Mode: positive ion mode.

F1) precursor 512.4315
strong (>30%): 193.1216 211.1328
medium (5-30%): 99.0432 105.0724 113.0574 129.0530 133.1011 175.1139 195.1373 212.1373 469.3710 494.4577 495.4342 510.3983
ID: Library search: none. No confident formula. By mass alone: 133.1011 C10H13+. It comes off at 536 s.

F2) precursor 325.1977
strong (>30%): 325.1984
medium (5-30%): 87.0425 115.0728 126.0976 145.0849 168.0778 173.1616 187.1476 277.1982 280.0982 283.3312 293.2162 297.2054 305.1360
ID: Tentative composition C16H30NaO5+. A better scan would help confirm this. It comes off at 546 s.

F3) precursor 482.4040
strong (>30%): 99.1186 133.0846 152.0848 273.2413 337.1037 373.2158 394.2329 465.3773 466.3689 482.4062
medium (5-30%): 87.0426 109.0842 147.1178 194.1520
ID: Tentative composition C25H56NO7+. The call may need more than this one scan. Some main peaks are unassigned, so the spectrum may be mixed. It comes off at 567 s.

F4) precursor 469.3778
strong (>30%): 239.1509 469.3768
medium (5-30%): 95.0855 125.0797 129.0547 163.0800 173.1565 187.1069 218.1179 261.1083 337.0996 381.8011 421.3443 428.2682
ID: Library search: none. No confident formula. By mass alone: 95.0855 C7H11+. It comes off at 590 s.

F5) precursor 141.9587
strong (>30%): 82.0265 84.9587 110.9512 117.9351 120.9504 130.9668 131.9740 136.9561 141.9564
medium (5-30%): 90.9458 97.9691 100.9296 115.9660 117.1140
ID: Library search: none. No confident formula. Mass differences fit CO2 to 97.9691. It comes off at 600 s.

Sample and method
Species: Homo sapiens
MS platform: maXis
Study design: Skin and surface swab metabolomics of surfers sampled, covering body sites and the surfboard. The design compares body site and surfboard across volunteers.
Preparation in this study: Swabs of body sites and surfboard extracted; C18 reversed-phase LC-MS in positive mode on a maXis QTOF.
Run details: method: C18 reversed phase, positive mode, maXis; material: skin swab: Head
Project: Surferbiome Ireland
Repository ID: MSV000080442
